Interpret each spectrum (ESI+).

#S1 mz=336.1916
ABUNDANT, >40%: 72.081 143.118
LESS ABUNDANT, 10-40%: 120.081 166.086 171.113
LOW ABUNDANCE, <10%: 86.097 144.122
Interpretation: Tentatively Ala-Val-Phe, CC(N)C(=O)NC(C(=O)NC(Cc1ccccc1)C(=O)O)C(C)C or a related isomer (C17H25N3O4, [M+H]+). Class: Polypeptides. Estimated probability 0.53. Eluted at 2.1 min.
Ranked candidates for C17H25N3O4 [M+H]+: Ala-Val-Phe, CC(N)C(=O)NC(C(=O)NC(Cc1ccccc1)C(=O)O)C(C)C 25% | Val-Ala-Phe, CC(NC(=O)C(N)C(C)C)C(=O)NC(Cc1ccccc1)C(=O)O 7% | not listed 68%
Annotated peaks: 72.081 C4H10N+ | 86.097 C5H12N+ | 120.081 C8H10N+ | 143.118 C7H15N2O+ | 166.086 C9H12NO2+ | 171.113 C8H15N2O2+

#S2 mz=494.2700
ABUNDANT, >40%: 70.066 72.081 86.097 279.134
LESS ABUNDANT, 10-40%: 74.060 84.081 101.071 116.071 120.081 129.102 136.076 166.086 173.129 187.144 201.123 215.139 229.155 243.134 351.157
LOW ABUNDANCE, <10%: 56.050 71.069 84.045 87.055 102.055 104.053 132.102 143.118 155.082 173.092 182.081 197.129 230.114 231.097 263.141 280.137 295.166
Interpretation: By mass alone: 120.081 C8H10N+, 116.071 C5H10NO2+, 102.055 C4H8NO2+, 101.071 C4H9N2O+, 87.055 C3H7N2O+, 86.097 C5H12N+, 84.081 C5H10N+, 84.045 C4H6NO+, 74.060 C3H8NO+, 72.081 C4H10N+, 70.066 C4H8N+, 56.050 C3H6N+. Commonly read as 120.081 (phenylalanine immonium), 86.097 (leucine or isoleucine immonium), 84.081 (lysine or pipecolate immonium), though other structures fit. Formula: undetermined. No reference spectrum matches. Eluted at 2.1 min.

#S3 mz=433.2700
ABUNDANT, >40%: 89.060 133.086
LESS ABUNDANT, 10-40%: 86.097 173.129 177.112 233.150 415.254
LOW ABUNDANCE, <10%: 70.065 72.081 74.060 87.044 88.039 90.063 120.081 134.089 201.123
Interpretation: Best ion formula, uncertain: C24H37N2O5+. Estimated probability 0.77. Eluted at 2.1 min.
Annotated peaks: 70.065 C4H8N+ | 72.081 C4H10N+ | 74.060 C3H8NO+ | 86.097 C5H12N+ | 87.044 C4H7O2+ | 88.039 C3H6NO2+ | 120.081 C8H10N+ | 173.129 C8H17N2O2+ | 201.123 C9H17N2O3+ | 233.150 C10H21N2O4+

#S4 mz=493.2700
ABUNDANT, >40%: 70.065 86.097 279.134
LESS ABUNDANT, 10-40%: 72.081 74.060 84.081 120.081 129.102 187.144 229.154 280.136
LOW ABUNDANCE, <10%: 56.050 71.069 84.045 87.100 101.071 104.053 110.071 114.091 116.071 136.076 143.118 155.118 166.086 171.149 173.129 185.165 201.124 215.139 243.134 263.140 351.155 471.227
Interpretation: By mass alone: 120.081 C8H10N+, 116.071 C5H10NO2+, 101.071 C4H9N2O+, 86.097 C5H12N+, 84.081 C5H10N+, 84.045 C4H6NO+, 74.060 C3H8NO+, 72.081 C4H10N+, 70.065 C4H8N+. Commonly read as 86.097 (leucine or isoleucine immonium), 70.065 (proline immonium), though other structures fit. Formula candidates: C29H37N2O5+, score 0.31. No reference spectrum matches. Eluted at 2.1 min.

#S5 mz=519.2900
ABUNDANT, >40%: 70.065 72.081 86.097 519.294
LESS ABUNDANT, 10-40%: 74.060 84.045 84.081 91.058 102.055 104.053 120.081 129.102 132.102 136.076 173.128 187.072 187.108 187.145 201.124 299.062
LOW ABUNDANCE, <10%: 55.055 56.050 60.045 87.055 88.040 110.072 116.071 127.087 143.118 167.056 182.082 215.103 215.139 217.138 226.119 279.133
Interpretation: By mass alone: 120.081 C8H10N+, 116.071 C5H10NO2+, 102.055 C4H8NO2+, 88.040 C3H6NO2+, 87.055 C3H7N2O+, 86.097 C5H12N+, 84.081 C5H10N+, 84.045 C4H6NO+, 74.060 C3H8NO+, 72.081 C4H10N+, 70.065 C4H8N+, 55.055 C4H7+. Commonly read as 120.081 (phenylalanine immonium), 86.097 (leucine or isoleucine immonium), 84.081 (lysine or pipecolate immonium), though other structures fit. Formula candidates: C24H43N2O10+, score 0.12; C28H43N2O5S+, score 0.08. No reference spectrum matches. Eluted at 2.1 min.

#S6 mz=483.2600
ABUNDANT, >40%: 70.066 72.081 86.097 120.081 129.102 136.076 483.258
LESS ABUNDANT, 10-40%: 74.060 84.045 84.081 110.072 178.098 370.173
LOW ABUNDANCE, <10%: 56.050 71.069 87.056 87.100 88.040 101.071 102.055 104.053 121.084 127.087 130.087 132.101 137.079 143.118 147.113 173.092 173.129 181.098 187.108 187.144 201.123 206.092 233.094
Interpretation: By mass alone: 143.118 C7H15N2O+, 120.081 C8H10N+, 102.055 C4H8NO2+, 101.071 C4H9N2O+, 87.056 C3H7N2O+, 86.097 C5H12N+, 84.081 C5H10N+, 84.045 C4H6NO+, 74.060 C3H8NO+, 72.081 C4H10N+, 70.066 C4H8N+, 56.050 C3H6N+. Commonly read as 120.081 (phenylalanine immonium), 86.097 (leucine or isoleucine immonium), 84.081 (lysine or pipecolate immonium), though other structures fit. Formula: undetermined. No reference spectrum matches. Eluted at 2.2 min.

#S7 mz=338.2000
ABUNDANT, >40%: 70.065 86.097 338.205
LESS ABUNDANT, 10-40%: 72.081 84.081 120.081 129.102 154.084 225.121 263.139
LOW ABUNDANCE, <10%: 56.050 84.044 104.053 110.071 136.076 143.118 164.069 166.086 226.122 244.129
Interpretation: By mass alone: 143.118 C7H15N2O+, 120.081 C8H10N+, 86.097 C5H12N+, 84.081 C5H10N+, 72.081 C4H10N+, 70.065 C4H8N+, 56.050 C3H6N+. Commonly read as 120.081 (phenylalanine immonium), 86.097 (leucine or isoleucine immonium), 84.081 (lysine or pipecolate immonium), though other structures fit. Formula: undetermined. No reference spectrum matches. Eluted at 2.2 min.

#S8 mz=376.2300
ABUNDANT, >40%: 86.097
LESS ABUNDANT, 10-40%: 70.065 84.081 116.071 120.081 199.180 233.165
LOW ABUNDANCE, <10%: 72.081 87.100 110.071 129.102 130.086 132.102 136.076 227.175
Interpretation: Tentatively Leu-Ile-Met, CCC(C)C(NC(=O)C(N)CC(C)C)C(=O)NC(CCSC)C(=O)O or a related isomer (C17H33N3O4S, [M+H]+). Estimated probability 0.52. Eluted at 2.2 min.
Annotated peaks: 70.065 C4H8N+ | 72.081 C4H10N+ | 84.081 C5H10N+ | 86.097 C5H12N+ | 110.071 C5H8N3+ | 116.071 C5H10NO2+ | 120.081 C8H10N+ | 129.102 C6H13N2O+ | 130.086 C6H12NO2+ | 132.102 C6H14NO2+ | 136.076 C8H10NO+ | 199.180 C11H23N2O+ | 227.175 C12H23N2O2+ | 233.165 C14H21N2O+

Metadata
Organism or sample type: Rattus norvegicus
Mass spectrometer: Q Exactive
Study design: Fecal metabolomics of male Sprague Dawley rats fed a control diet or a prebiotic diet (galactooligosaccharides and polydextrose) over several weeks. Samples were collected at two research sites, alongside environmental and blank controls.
Material: feces
Dataset: ONR RatStudy
